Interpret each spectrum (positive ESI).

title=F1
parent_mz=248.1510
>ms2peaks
85.0286: 1.000 <C4H5O2+>
86.0317: 0.200
87.0352: 0.052
115.0226: 0.052
118.0861: 0.180 <C5H12NO2+>
119.0213: 0.059
123.0562: 0.182
129.0021: 0.058
131.0883: 0.055
137.0305: 0.056
144.1010: 0.082
158.9726: 0.068
166.0008: 0.082
174.9911: 0.107
175.0846: 0.061
184.0115: 0.103
198.0037: 0.077
248.1514: 0.290 <precursor>
Annotation: A weak lead: CAR 4:0;O, C11H21NO5, [M+H]+. This scan alone may not settle the call. Eluted at 0.3 min.

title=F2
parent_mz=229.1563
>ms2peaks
96.0797: 0.117 <C6H10N+>
98.0593: 0.028 <C5H8NO+>
114.0541: 0.057 <C5H8NO2+>
118.0353: 0.031
122.0294: 0.035
126.0901: 0.070
142.0865: 0.486 <C7H12NO2+>
143.0885: 0.060
146.0120: 0.030
154.9444: 0.051
167.9995: 0.029
174.9924: 0.049
184.0159: 0.129
185.0113: 0.033
186.0107: 0.057
191.0118: 0.027
199.9920: 0.077
229.1562: 1.000 <precursor>
Annotation: [M]+ of C11H21N2O3; best candidate, uncertain: Tmap, CC(C(=O)N1CCCC1C(=O)[O-])[N+](C)(C)C. This scan alone may not settle the call. Eluted at 0.4 min.
Possible structures for C11H20N2O3 [M]+ (probability): Tmap, CC(C(=O)N1CCCC1C(=O)[O-])[N+](C)(C)C, p=62%; none of these, p=38%

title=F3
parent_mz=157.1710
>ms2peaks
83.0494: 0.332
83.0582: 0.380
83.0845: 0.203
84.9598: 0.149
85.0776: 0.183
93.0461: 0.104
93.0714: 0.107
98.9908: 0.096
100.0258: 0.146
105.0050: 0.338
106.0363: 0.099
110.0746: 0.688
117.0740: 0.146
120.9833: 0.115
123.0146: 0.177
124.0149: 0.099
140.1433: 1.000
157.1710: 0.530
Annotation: Tentative composition C9H21N2+. This scan alone may not settle the call. Much of the strong signal is not assigned to this ion. Eluted at 0.4 min.

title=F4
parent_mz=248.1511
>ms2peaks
85.0291: 1.000 <C4H5O2+>
86.0358: 0.061
100.0221: 0.057
103.0403: 0.108 <C4H7O3+>
119.0365: 0.072
121.0329: 0.061
127.9794: 0.064
144.1052: 0.062
145.0650: 0.061 <C10H9O+>
157.0362: 0.074
166.0045: 0.067
172.9548: 0.064
174.9848: 0.086
176.9860: 0.067
184.0139: 0.083
189.0797: 0.133
202.0241: 0.062
248.1497: 0.183 <precursor>
Annotation: Tentative composition C11H22NO5+. Eluted at 0.4 min.

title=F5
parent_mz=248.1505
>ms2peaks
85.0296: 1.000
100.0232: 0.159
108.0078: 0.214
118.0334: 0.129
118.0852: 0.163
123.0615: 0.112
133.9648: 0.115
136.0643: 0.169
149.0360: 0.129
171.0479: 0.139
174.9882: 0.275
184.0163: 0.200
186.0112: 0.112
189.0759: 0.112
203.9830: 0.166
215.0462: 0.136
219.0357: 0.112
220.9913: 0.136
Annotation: A weak lead: CAR 4:0;O, C11H21NO5, [M+H]+. Much of the strong signal is not assigned to this ion. Eluted at 0.4 min.

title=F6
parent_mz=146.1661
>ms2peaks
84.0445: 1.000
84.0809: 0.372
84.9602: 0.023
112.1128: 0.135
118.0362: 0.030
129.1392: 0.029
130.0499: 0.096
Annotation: Ion formula C7H20N3+; adduct and structure open. This scan alone may not settle the call. Much of the strong signal is not assigned to this ion. Eluted at 0.4 min.

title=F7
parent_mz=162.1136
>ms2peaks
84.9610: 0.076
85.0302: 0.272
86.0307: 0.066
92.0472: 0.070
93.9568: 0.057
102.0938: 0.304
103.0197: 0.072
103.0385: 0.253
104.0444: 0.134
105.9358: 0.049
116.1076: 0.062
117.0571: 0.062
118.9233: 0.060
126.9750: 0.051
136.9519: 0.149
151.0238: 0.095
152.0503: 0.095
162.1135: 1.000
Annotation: Ion formula C7H16NO3+; adduct and structure open. Eluted at 0.4 min.

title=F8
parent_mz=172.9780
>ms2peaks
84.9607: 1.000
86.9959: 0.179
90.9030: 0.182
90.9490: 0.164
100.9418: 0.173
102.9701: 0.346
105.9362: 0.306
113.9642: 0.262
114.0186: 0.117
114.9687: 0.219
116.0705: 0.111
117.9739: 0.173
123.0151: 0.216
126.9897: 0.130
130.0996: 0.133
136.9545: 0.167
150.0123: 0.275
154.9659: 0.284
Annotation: Not annotated. Eluted at 0.5 min.

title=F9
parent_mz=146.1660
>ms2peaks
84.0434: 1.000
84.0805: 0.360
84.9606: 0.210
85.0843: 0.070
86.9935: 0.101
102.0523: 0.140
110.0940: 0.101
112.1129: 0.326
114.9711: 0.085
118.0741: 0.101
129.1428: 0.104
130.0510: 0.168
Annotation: Ion formula C7H20N3+; adduct and structure open. This scan alone may not settle the call. Much of the strong signal is not assigned to this ion. Eluted at 0.5 min.

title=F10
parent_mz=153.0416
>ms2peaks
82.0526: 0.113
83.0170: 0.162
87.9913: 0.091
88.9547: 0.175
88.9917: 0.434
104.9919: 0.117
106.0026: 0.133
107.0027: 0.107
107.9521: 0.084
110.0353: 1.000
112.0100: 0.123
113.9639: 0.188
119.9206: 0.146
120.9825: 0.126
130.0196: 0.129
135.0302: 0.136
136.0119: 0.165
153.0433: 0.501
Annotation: Precursor loses H2O to 135.0302, HNCO to 110.0353. Eluted at 0.5 min.

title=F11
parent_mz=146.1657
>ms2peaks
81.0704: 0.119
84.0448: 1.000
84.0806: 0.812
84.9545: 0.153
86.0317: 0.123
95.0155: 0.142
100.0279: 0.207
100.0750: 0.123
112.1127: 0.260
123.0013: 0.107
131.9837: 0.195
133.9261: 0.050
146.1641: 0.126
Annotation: Ion formula C7H20N3+; adduct and structure open. This scan alone may not settle the call. Much of the strong signal is not assigned to this ion. Eluted at 0.6 min.

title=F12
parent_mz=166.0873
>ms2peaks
84.9596: 0.228
91.0564: 0.032
91.9488: 0.040
93.0739: 0.052
95.0480: 0.086
102.9464: 0.039
102.9710: 0.078
103.0150: 0.058
103.0540: 0.368 <C8H7+>
104.0587: 0.036
105.0432: 0.114
119.0532: 0.025
120.0814: 1.000 <C8H10N+>
121.0839: 0.024
138.9954: 0.051
161.0531: 0.042
Annotation: [M+H]+ of C9H11NO2; best candidate, uncertain: Phenylalanine, NC(Cc1ccccc1)C(=O)O. This scan alone may not settle the call. Eluted at 0.6 min.
Possible structures for C9H11NO2 [M+H]+ (probability): Phenylalanine, NC(Cc1ccccc1)C(=O)O, p=66%; none of these, p=34%

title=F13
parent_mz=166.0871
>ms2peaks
79.0167: 0.080
84.9575: 0.202
90.9513: 0.060
95.0080: 0.071
95.0482: 0.050 <C6H7O+>
102.0752: 0.071
102.9697: 0.044
103.0537: 0.398 <C8H7+>
104.0514: 0.021
105.0448: 0.042
119.0870: 0.057
120.0808: 1.000 <C8H10N+ phenylalanine immonium>
121.0846: 0.046
122.9618: 0.062
151.0303: 0.069
Annotation: Likely Phenylalanine, NC(Cc1ccccc1)C(=O)O (C9H11NO2, [M+H]+). Class: Carboxylic acids and derivatives. This scan alone may not settle the call. Eluted at 0.6 min.
Possible structures for C9H11NO2 [M+H]+ (probability): Phenylalanine, NC(Cc1ccccc1)C(=O)O, p=83%; none of these, p=17%

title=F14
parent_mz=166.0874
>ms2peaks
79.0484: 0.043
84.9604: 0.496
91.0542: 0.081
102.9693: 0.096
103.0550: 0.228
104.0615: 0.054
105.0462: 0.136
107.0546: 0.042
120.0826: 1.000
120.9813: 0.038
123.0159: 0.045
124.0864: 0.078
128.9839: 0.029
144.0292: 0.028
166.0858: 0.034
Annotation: Precursor loses CH2O2 to 120.0826. Fragments with one fitting formula: 103.0550 C8H7+, 91.0542 C7H7+. Eluted at 0.6 min.

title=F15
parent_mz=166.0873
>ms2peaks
80.0464: 0.043
84.9605: 0.394
90.9503: 0.055
93.0708: 0.060 <C7H9+ (*Cc1ccccc1)>
95.0497: 0.046 <C6H7O+>
96.0545: 0.033
102.0457: 0.023
102.9690: 0.035
103.0552: 0.314 <C8H7+>
105.0424: 0.036
107.0480: 0.060
117.9434: 0.051
120.0816: 1.000 <C8H10N+ phenylalanine immonium>
121.9478: 0.020
123.0399: 0.039
147.0431: 0.023
Annotation: Likely Phenylalanine, NC(Cc1ccccc1)C(=O)O (C9H11NO2, [M+H]+). This scan alone may not settle the call. Eluted at 0.7 min.
Possible structures for C9H11NO2 [M+H]+ (probability): Phenylalanine, NC(Cc1ccccc1)C(=O)O, p=70%; none of these, p=30%

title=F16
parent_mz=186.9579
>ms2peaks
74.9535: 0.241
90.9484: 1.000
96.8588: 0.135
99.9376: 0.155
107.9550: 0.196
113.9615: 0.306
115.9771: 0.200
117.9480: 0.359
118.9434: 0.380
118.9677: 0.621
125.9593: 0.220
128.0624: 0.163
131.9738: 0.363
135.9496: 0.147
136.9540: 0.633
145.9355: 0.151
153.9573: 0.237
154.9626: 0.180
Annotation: Reads as inorganic or metal-containing ion. This scan alone may not settle the call. Eluted at 0.7 min.

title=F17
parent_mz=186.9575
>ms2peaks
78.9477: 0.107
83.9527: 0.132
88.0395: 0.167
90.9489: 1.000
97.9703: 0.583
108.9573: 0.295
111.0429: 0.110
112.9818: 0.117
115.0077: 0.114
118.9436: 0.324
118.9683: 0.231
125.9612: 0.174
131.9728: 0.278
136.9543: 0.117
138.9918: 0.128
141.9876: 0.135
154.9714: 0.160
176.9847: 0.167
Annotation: Reads as inorganic or metal-containing ion. This scan alone may not settle the call. Eluted at 0.7 min.

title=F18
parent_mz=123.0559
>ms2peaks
78.0333: 0.081 <C5H4N+>
80.0491: 0.603 <C5H6N+>
96.0445: 0.262 <C5H6NO+>
96.9948: 0.022
121.0452: 0.043
123.0560: 1.000 <precursor>
Annotation: Likely Nicotinamide, NC(=O)c1cccnc1 (C6H6N2O, [M+H]+). Class: Pyridines and derivatives. Eluted at 0.8 min.
Possible structures for C6H6N2O [M+H]+ (probability): Nicotinamide, NC(=O)c1cccnc1, p=89%; none of these, p=11%

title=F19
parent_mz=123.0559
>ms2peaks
78.0352: 0.120 <C5H4N+>
79.0545: 0.032
80.0500: 0.819 <C5H6N+>
96.0435: 0.217 <C5H6NO+>
106.0323: 0.056
107.0032: 0.045
123.0567: 1.000 <precursor>
Annotation: Likely Nicotinamide, NC(=O)c1cccnc1 (C6H6N2O, [M+H]+). Class: Pyridines and derivatives. This scan alone may not settle the call. Eluted at 0.8 min.
Possible structures for C6H6N2O [M+H]+ (probability): Nicotinamide, NC(=O)c1cccnc1, p=81%; none of these, p=19%

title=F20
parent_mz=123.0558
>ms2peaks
75.9448: 0.046
80.0497: 1.000 <C5H6N+>
95.0555: 0.033
96.0431: 0.108
105.0478: 0.068
123.0562: 0.832 <precursor>
Annotation: [M+H]+ of C6H6N2O; a weak lead is Nicotinamide, NC(=O)c1cccnc1 or something close to it. Class: Pyridines and derivatives. Eluted at 0.9 min.
Possible structures for C6H6N2O [M+H]+ (probability): Nicotinamide, NC(=O)c1cccnc1, p=48%; Isonicotinamide, NC(=O)c1ccncc1, p=21%; none of these, p=31%

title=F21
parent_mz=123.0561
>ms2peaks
78.0348: 0.129 <C5H4N+>
80.0501: 1.000 <C5H6N+>
96.0432: 0.072
106.0297: 0.033
123.0559: 0.879 <precursor>
Annotation: Likely Nicotinamide, NC(=O)c1cccnc1 (C6H6N2O, [M+H]+). Class: Pyridines and derivatives. This scan alone may not settle the call. Eluted at 0.9 min.
Possible structures for C6H6N2O [M+H]+ (probability): Nicotinamide, NC(=O)c1cccnc1, p=78%; none of these, p=22%

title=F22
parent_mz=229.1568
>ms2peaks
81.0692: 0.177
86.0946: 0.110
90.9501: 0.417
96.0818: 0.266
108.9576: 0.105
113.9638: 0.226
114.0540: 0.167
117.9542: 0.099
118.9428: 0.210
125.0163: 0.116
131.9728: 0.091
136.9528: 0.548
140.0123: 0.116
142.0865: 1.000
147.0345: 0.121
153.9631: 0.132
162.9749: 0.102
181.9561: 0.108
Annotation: Ion formula C11H21N2O3+; adduct and structure open. This scan alone may not settle the call. Much of the strong signal is not assigned to this ion. Eluted at 0.9 min.

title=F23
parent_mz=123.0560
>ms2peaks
78.0346: 0.036
79.0417: 0.053
80.0497: 0.949 <C5H6N+>
95.0581: 0.050
96.0452: 0.274 <C5H6NO+>
105.0478: 0.046
106.0272: 0.094
123.0551: 1.000 <precursor>
Annotation: Likely Nicotinamide, NC(=O)c1cccnc1 (C6H6N2O, [M+H]+). Class: Pyridines and derivatives. Eluted at 0.9 min.
Possible structures for C6H6N2O [M+H]+ (probability): Nicotinamide, NC(=O)c1cccnc1, p=89%; none of these, p=11%

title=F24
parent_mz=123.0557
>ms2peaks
78.0347: 0.088 <C5H4N+>
79.0383: 0.026
79.0510: 0.035
80.0489: 0.466 <C5H6N+>
86.9948: 0.034
96.0444: 0.174 <C5H6NO+>
99.0073: 0.038
106.0283: 0.030 <C6H4NO+>
123.0557: 1.000 <precursor>
Annotation: Likely Nicotinamide, NC(=O)c1cccnc1 (C6H6N2O, [M+H]+). Class: Pyridines and derivatives. Eluted at 0.9 min.
Possible structures for C6H6N2O [M+H]+ (probability): Nicotinamide, NC(=O)c1cccnc1, p=89%; none of these, p=11%

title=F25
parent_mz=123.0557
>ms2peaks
78.0327: 0.094
79.0356: 0.026
80.0493: 0.703 <C5H6N+>
96.0449: 0.217 <C5H6NO+>
100.9941: 0.034
123.0561: 1.000 <precursor>
Annotation: Likely Nicotinamide, NC(=O)c1cccnc1 (C6H6N2O, [M+H]+). Class: Pyridines and derivatives. Eluted at 0.9 min.
Possible structures for C6H6N2O [M+H]+ (probability): Nicotinamide, NC(=O)c1cccnc1, p=90%; none of these, p=10%

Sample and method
Sample origin: Mus musculus
Instrument: maXis
Health: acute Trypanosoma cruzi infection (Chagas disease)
Material: heart tissue
Data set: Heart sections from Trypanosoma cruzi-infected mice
